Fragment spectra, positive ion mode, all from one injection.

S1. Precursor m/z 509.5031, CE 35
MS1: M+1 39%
s (above 40% of base peak)	228.2320 [C14H30NO+]
w (below 10%)	97.1016 [C7H13+], 83.0861 [C6H11+], 230.2475 [C14H32NO+], 135.1169 [C10H15+], 69.0705 [C5H9+], 95.0860, 247.2423, 111.1170, 109.1014, 282.2785, 100.0760, 81.0704, 114.0915
Identity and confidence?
Best ion formula, uncertain: C32H65N2O2+. Class: Fatty Acyls. Retention 1.8 min.

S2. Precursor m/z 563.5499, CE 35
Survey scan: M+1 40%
s (above 40% of base peak)	97.1016 [C7H13+], 83.0861 [C6H11+], 247.2419 [C18H31+], 135.1169 [C10H15+], 69.0706 [C5H9+], 95.0859 [C7H11+], 121.1013 [C9H13+], 111.1171 [C8H15+], 282.2790 [C18H36NO+], 81.0704 [C6H9+], 149.1325 [C11H17+], 265.2524 [C18H33O+], 109.1015 [C8H13+], 114.0916 [C6H12NO+]
What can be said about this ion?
Composition C36H71N2O2+; not identified further. This scan alone may not settle the call. Retention 1.9 min.

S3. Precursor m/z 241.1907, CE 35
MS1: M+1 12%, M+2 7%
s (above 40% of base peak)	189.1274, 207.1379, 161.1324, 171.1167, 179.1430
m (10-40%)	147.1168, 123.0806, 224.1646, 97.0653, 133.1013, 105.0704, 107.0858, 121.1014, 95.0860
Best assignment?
Best ion formula, uncertain: C13H25N2O2+. This spectrum alone may not be enough to confirm it. Some main peaks are unassigned, so the spectrum may be mixed. Retention 1.9 min.

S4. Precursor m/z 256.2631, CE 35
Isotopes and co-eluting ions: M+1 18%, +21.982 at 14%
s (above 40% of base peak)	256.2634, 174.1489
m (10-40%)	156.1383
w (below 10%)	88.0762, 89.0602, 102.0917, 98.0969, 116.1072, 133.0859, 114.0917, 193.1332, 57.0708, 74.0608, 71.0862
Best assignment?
Composition C16H34NO+; not identified further. Retention 2.0 min.

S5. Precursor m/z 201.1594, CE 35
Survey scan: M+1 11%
s (above 40% of base peak)	184.1332 [C10H18NO2+ (loss of NH3)]
m (10-40%)	121.1013 [C9H13+ (loss of CH8N2O2)], 139.1117 [C9H15O+ (loss of CH6N2O)], 166.1225 [C10H16NO+ (loss of H2O + NH3)], 156.1382 [C9H18NO+ (loss of CH3NO)], 138.1277 [C9H16N+ (loss of CH5NO2)]
w (below 10%)	149.0961, 167.1065, 97.1016 [C7H13+ (loss of C3H8N2O2)], 81.0706 [C6H9+ (loss of C4H12N2O2)], 93.0702 [C7H9+ (loss of C3H12N2O2)], 107.0860 [C8H11+ (loss of C2H10N2O2)], 97.0651, 100.0759
Identity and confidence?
Tentatively decanediamide, NC(=O)CCCCCCCCC(N)=O (C10H20N2O2, [M+H]+). Retention 2.0 min.
Ranked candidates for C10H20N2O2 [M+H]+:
decanediamide, NC(=O)CCCCCCCCC(N)=O: 0.63
2-methylnonanediamide, CC(CCCCCCC(N)=O)C(N)=O: 0.03
not listed: 0.34

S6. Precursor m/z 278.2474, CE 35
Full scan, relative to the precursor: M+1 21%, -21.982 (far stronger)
s (above 40% of base peak)	95.0860 [C7H11+ (loss of C11H21NO)], 81.0704 [C6H9+ (loss of C12H23NO)], 109.1015 [C8H13+ (loss of C10H19NO)], 83.0861 [C6H11+ (loss of C12H21NO)], 69.0705 [C5H9+], 97.1016 [C7H13+ (loss of C11H19NO)]
m (10-40%)	123.1169 [C9H15+ (loss of C9H17NO)], 133.1010 [C10H13+ (loss of C8H19NO)], 67.0549 [C5H7+], 147.1168 [C11H15+ (loss of C7H17NO)], 245.2263, 263.2362, 107.0859 [C8H11+ (loss of C10H21NO)], 161.1320 [C12H17+ (loss of C6H15NO)]
Best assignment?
Best ion formula, uncertain: C18H32NO+. Retention 2.0 min.

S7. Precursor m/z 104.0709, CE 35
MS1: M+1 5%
s (above 40% of base peak)	86.0606 [C4H8NO+ (loss of H2O)], 104.0709 [precursor]
m (10-40%)	57.0343 [C3H5O+ (loss of CH5NO)]
w (below 10%)	75.0447 [C3H7O2+ (loss of CH3N)], 58.0659, 86.0822, 94.0872
What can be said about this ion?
[M+H]+ of C4H9NO2; a weak lead is 3-aminoisobutanoic acid, CC(CN)C(=O)O or something close to it. Retention 2.2 min.
Ranked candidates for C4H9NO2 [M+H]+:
3-aminoisobutanoic acid, CC(CN)C(=O)O: 0.40
not listed: 0.60

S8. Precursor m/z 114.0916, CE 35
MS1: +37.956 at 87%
s (above 40% of base peak)	70.0658 [C4H8N+ (loss of C2H4O)], 98.0971
m (10-40%)	85.4259
Which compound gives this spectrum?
Composition C6H12NO+; not identified further. This scan alone may not settle the call. Retention 2.2 min.
Ranked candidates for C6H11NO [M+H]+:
2,4,5-trimethyl-2,5-dihydro-1,3-oxazole, CC1=NC(C)OC1C: 0.25
not listed: 0.75

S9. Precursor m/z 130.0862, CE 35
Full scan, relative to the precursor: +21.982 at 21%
s (above 40% of base peak)	70.0658 [C4H8N+ (loss of C2H4O2)], 130.0864 [precursor]
m (10-40%)	84.0454 [C4H6NO+ (loss of C2H6O)], 70.0622, 88.0768 [C4H10NO+ (loss of C2H2O)]
What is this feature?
Ion C6H12NO2+, likely [M+H]+ of C6H11NO2; structure open. Retention 2.3 min.

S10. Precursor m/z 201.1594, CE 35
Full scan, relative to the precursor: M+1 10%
s (above 40% of base peak)	184.1333 [C10H18NO2+ (loss of NH3)]
m (10-40%)	121.1013 [C9H13+ (loss of CH8N2O2)], 139.1117 [C9H15O+ (loss of CH6N2O)], 156.1382 [C9H18NO+ (loss of CH3NO)], 138.1277 [C9H16N+ (loss of CH5NO2)], 166.1225 [C10H16NO+ (loss of H2O + NH3)]
w (below 10%)	149.0962, 97.1015 [C7H13+ (loss of C3H8N2O2)], 167.1070, 93.0704, 81.0705, 107.0858, 69.0706, 185.1168
Identity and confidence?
Tentatively decanediamide, NC(=O)CCCCCCCCC(N)=O (C10H20N2O2, [M+H]+). Class: Fatty Acyls. Retention 2.4 min.
Ranked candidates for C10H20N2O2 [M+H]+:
decanediamide, NC(=O)CCCCCCCCC(N)=O: 0.63
2-methylnonanediamide, CC(CCCCCCC(N)=O)C(N)=O: 0.03
not listed: 0.34

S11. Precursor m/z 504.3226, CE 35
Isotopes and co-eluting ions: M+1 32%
s (above 40% of base peak)	375.1715 [C21H28O4P+ (loss of C8H19N)], 319.1090 [C17H20O4P+ (loss of C12H27N)]
w (below 10%)	263.0463 [C13H12O4P+], 431.2343 [C25H36O4P+ (loss of C4H11N)], 57.0706 [C4H9+]
What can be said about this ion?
Tentatively CC(C)(C)c1cc2c(c(C(C)(C)C)c1)OP(=O)(O)Oc1c(cc(C(C)(C)C)cc1C(C)(C)C)C2 (C29H43O4P, [M+NH4]+). Retention 2.4 min.
Ranked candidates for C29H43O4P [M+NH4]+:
CC(C)(C)c1cc2c(c(C(C)(C)C)c1)OP(=O)(O)Oc1c(cc(C(C)(C)C)cc1C(C)(C)C)C2: 0.62
not listed: 0.38

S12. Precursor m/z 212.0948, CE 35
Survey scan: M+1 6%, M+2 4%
s (above 40% of base peak)	212.0949 [precursor]
w (below 10%)	90.0918 [C4H12NO+ (loss of C3H6O3S)], 123.0112 [C3H7O3S+ (loss of C4H11NO)], 168.0688 [C5H14NO3S+ (loss of C2H4O)], 72.0814 [C4H10N+ (loss of C3H8O4S)], 58.0661 [C3H8N+ (loss of C4H10O4S)]
What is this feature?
Composition C7H18NO4S+; not identified further. Class: Organic sulfonic acids and derivatives. Retention 2.4 min.
Ranked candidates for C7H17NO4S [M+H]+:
C[N+](C)(CCO)CCCS(=O)(=O)[O-]: 0.30
not listed: 0.70

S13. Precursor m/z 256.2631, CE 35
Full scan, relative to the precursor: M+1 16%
s (above 40% of base peak)	256.2632 [precursor]
m (10-40%)	174.1489
w (below 10%)	88.0762 [C4H10NO+ (loss of C12H24)], 102.0917 [C5H12NO+ (loss of C11H22)], 156.1383 [C9H18NO+ (loss of C7H16)], 116.1072 [C6H14NO+ (loss of C10H20)], 193.1335, 74.0606 [C3H8NO+ (loss of C13H26)], 98.0969 [C6H12N+ (loss of C10H22O)], 71.0862 [C5H11+ (loss of C11H23NO)], 57.0705 [C4H9+ (loss of C12H25NO)], 239.1393, 130.1225 [C7H16NO+ (loss of C9H18)], 85.1017 [C6H13+ (loss of C10H21NO)]
Which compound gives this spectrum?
Composition C16H34NO+; not identified further. Class: Fatty Acyls. Retention 2.4 min.

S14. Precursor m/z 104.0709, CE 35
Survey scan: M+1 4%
s (above 40% of base peak)	86.0605 [C4H8NO+ (loss of H2O)], 104.0710 [precursor]
m (10-40%)	57.0343 [C3H5O+ (loss of CH5NO)]
w (below 10%)	58.0658 [C3H8N+ (loss of CH2O2)], 75.0445 [C3H7O2+ (loss of CH3N)], 86.0401
Annotation?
[M+H]+ of C4H9NO2; a weak lead is 3-aminoisobutanoic acid, CC(CN)C(=O)O or something close to it. Retention 2.5 min.
Ranked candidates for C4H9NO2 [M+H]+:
3-aminoisobutanoic acid, CC(CN)C(=O)O: 0.40
not listed: 0.60

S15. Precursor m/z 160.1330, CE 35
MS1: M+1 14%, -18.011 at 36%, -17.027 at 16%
s (above 40% of base peak)	98.0970 [C6H12N+ (loss of C2H6O2)], 116.1076 [C6H14NO+ (loss of C2H4O)], 144.1019 [C7H14NO2+ (loss of CH4)]
m (10-40%)	72.0065, 58.0128, 85.0483, 77.0046, 55.9571
What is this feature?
Composition C8H18NO2+; not identified further. This scan alone may not settle the call. Retention 2.5 min.

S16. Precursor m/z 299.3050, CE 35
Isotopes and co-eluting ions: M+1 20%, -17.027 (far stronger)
s (above 40% of base peak)	136.0617, 97.1016 [C7H13+], 83.0861 [C6H11+], 135.1169 [C10H15+ (loss of C8H24N2O)], 69.0706 [C5H9+], 111.1171 [C8H15+ (loss of C10H24N2O)], 282.2788 [C18H36NO+ (loss of NH3)], 137.0661, 95.0860 [C7H11+], 121.1014 [C9H13+ (loss of C9H26N2O)], 81.0704 [C6H9+], 114.0917 [C6H12NO+ (loss of C12H27N)], 247.2417
m (10-40%)	149.1325 [C11H17+ (loss of C7H22N2O)]
Best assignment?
Best ion formula, uncertain: C18H39N2O+. Retention 2.6 min.
Ranked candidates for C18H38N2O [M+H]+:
12-aminooctadecanamide, CCCCCCC(N)CCCCCCCCCCC(N)=O: 0.15
not listed: 0.85

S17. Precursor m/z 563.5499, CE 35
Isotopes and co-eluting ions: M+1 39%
s (above 40% of base peak)	97.1016 [C7H13+], 83.0861 [C6H11+], 135.1167 [C10H15+], 69.0705 [C5H9+], 95.0859 [C7H11+], 111.1172 [C8H15+], 121.1014 [C9H13+], 282.2786 [C18H36NO+], 149.1325 [C11H17+], 247.2420 [C18H31+], 114.0917 [C6H12NO+], 81.0704 [C6H9+], 265.2522 [C18H33O+], 109.1014 [C8H13+]
Which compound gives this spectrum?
Composition C36H71N2O2+; not identified further. This scan alone may not settle the call. Retention 2.7 min.

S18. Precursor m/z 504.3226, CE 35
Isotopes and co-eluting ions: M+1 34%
s (above 40% of base peak)	375.1714 [C21H28O4P+ (loss of C8H19N)], 319.1089 [C17H20O4P+ (loss of C12H27N)]
m (10-40%)	263.0462 [C13H12O4P+]
w (below 10%)	431.2339 [C25H36O4P+ (loss of C4H11N)], 57.0706
Annotation?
Tentatively CC(C)(C)c1cc2c(c(C(C)(C)C)c1)OP(=O)(O)Oc1c(cc(C(C)(C)C)cc1C(C)(C)C)C2 (C29H43O4P, [M+NH4]+). Retention 2.7 min.
Ranked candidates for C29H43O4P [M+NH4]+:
CC(C)(C)c1cc2c(c(C(C)(C)C)c1)OP(=O)(O)Oc1c(cc(C(C)(C)C)cc1C(C)(C)C)C2: 0.62
not listed: 0.38

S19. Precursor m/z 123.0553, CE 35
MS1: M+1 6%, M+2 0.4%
s (above 40% of base peak)	123.0554 [precursor]
w (below 10%)	80.0500 [C5H6N+ (loss of HNCO)], 96.0448 [C5H6NO+ (loss of HCN)], 106.0289 [C6H4NO+ (loss of NH3)]
What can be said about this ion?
[M+H]+ of C6H6N2O, probably Nicotinamide, NC(=O)c1cccnc1. Class: Pyridines and derivatives. Retention 2.8 min.
Ranked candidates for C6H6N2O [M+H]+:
Nicotinamide, NC(=O)c1cccnc1: 0.88
not listed: 0.12

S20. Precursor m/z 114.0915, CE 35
s (above 40% of base peak)	70.0658 [C4H8N+ (loss of C2H4O)], 71.0499 [C4H7O+ (loss of C2H5N)], 99.0447
m (10-40%)	88.0763 [C4H10NO+ (loss of C2H2)]
Which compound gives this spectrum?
Ion C6H12NO+, likely [M+H]+ of C6H11NO; structure open. The spectrum may be mixed. Retention 2.8 min.
Ranked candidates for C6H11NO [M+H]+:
2,4,5-trimethyl-2,5-dihydro-1,3-oxazole, CC1=NC(C)OC1C: 0.26
N-(2-ethenoxyethyl)ethanimine, C=COCCN=CC: 0.04
2-methylpiperidin-4-one, CC1CC(=O)CCN1: 0.03
not listed: 0.67

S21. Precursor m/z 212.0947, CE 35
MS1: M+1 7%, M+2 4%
s (above 40% of base peak)	212.0948 [precursor]
w (below 10%)	90.0918 [C4H12NO+ (loss of C3H6O3S)], 123.0111 [C3H7O3S+ (loss of C4H11NO)], 168.0689 [C5H14NO3S+ (loss of C2H4O)], 72.0814 [C4H10N+ (loss of C3H8O4S)], 58.0661 [C3H8N+ (loss of C4H10O4S)]
Best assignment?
Composition C7H18NO4S+; not identified further. Class: Organic sulfonic acids and derivatives. Retention 2.8 min.
Ranked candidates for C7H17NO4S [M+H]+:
C[N+](C)(CCO)CCCS(=O)(=O)[O-]: 0.30
not listed: 0.70

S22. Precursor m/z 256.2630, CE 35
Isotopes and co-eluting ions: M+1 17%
s (above 40% of base peak)	256.2632 [precursor]
w (below 10%)	88.0762 [C4H10NO+ (loss of C12H24)], 193.1335, 102.0918 [C5H12NO+ (loss of C11H22)], 174.1488, 239.1389, 57.0706 [C4H9+ (loss of C12H25NO)], 116.1073 [C6H14NO+ (loss of C10H20)], 71.0863 [C5H11+ (loss of C11H23NO)], 74.0606 [C3H8NO+ (loss of C13H26)], 156.1382 [C9H18NO+ (loss of C7H16)], 83.0860 [C6H11+ (loss of C10H23NO)], 130.1229 [C7H16NO+ (loss of C9H18)], 85.1017 [C6H13+ (loss of C10H21NO)]
Identity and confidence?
[M+H]+ of C16H33NO; probably Palmitamide, CCCCCCCCCCCCCCCC(N)=O or a near isomer. Class: Fatty Acyls. Retention 2.9 min.
Ranked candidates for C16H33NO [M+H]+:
Palmitamide, CCCCCCCCCCCCCCCC(N)=O: 0.88
not listed: 0.12

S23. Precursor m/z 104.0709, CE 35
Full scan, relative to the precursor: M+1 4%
s (above 40% of base peak)	86.0606 [C4H8NO+ (loss of H2O)], 104.0710 [precursor]
m (10-40%)	57.0342 [C3H5O+ (loss of CH5NO)]
w (below 10%)	58.0660 [C3H8N+ (loss of CH2O2)], 75.0445, 87.0446
What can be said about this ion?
[M+H]+ of C4H9NO2; a weak lead is 3-aminoisobutanoic acid, CC(CN)C(=O)O or something close to it. Retention 2.9 min.
Ranked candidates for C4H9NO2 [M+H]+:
3-aminoisobutanoic acid, CC(CN)C(=O)O: 0.40
not listed: 0.60

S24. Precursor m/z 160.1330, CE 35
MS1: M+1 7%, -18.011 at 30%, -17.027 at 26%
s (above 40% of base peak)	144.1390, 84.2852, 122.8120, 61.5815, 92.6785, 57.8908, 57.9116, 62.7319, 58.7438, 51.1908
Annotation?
Composition C8H18NO2+; not identified further. Some main peaks are unassigned, so the spectrum may be mixed. Retention 2.9 min.

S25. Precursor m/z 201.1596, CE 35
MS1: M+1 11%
s (above 40% of base peak)	184.1332 [C10H18NO2+ (loss of NH3)]
m (10-40%)	121.1013 [C9H13+ (loss of CH8N2O2)], 139.1117 [C9H15O+ (loss of CH6N2O)], 156.1383 [C9H18NO+ (loss of CH3NO)], 138.1277 [C9H16N+ (loss of CH5NO2)]
w (below 10%)	149.0960, 97.1015 [C7H13+ (loss of C3H8N2O2)], 81.0704 [C6H9+ (loss of C4H12N2O2)], 167.1066, 166.1222, 93.0704, 184.1104, 111.1171, 185.1171
Identity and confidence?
Tentatively decanediamide, NC(=O)CCCCCCCCC(N)=O (C10H20N2O2, [M+H]+). Class: Fatty Acyls. Retention 2.9 min.
Ranked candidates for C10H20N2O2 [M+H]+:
decanediamide, NC(=O)CCCCCCCCC(N)=O: 0.63
2-methylnonanediamide, CC(CCCCCCC(N)=O)C(N)=O: 0.03
not listed: 0.34

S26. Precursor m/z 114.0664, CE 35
s (above 40% of base peak)	114.0663 [precursor]
m (10-40%)	86.0718 [C3H8N3+ (loss of CO)]
w (below 10%)	103.8530, 68.0505
Annotation?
Ion C4H8N3O+, likely [M+H]+ of C4H7N3O; structure open. The spectrum may be mixed. Retention 3.0 min.
Ranked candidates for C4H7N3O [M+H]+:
Creatinine, CN1CC(=O)NC1=N: 0.27
not listed: 0.73

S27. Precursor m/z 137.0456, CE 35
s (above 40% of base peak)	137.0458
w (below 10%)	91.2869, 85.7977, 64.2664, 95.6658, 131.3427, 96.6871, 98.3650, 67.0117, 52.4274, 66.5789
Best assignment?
Composition C5H5N4O+; not identified further. This scan alone may not settle the call. Retention 3.1 min.

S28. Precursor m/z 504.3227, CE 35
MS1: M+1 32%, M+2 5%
s (above 40% of base peak)	375.1715 [C21H28O4P+ (loss of C8H19N)], 319.1091 [C17H20O4P+ (loss of C12H27N)]
w (below 10%)	263.0460 [C13H12O4P+], 431.2343 [C25H36O4P+ (loss of C4H11N)], 57.0706
Identity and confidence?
Tentatively CC(C)(C)c1cc2c(c(C(C)(C)C)c1)OP(=O)(O)Oc1c(cc(C(C)(C)C)cc1C(C)(C)C)C2 (C29H43O4P, [M+NH4]+). Retention 3.1 min.
Ranked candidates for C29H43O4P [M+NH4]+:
CC(C)(C)c1cc2c(c(C(C)(C)C)c1)OP(=O)(O)Oc1c(cc(C(C)(C)C)cc1C(C)(C)C)C2: 0.62
not listed: 0.38

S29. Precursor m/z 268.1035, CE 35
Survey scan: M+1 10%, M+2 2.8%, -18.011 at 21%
s (above 40% of base peak)	136.0617 [C5H6N5+ (loss of C5H8O4)]
w (below 10%)	268.1046 [precursor]
What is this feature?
Ion C10H14N5O4+, likely [M+H]+ of C10H13N5O4; structure open. Retention 3.2 min.
Ranked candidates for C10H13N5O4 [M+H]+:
Adenosine, Nc1ncnc2c1ncn2C1OC(CO)C(O)C1O: 0.22
2-(hydroxymethyl)-5-(2-imino-1H-purin-9-yl)oxolane-3,4-diol, N=c1nc2c(c[nH]1)ncn2C1OC(CO)C(O)C1O: 0.03
not listed: 0.75

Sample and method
Species: Mus musculus
MS platform: Thermo Q Exactive Orbitrap
Run details: treatment: 13C-glucose infusion of dam for 3 hours; material: fetal brain; genotype: wild type dam; time: embryonic day 15; health: normal pregnancy (euglycemic)
Dataset: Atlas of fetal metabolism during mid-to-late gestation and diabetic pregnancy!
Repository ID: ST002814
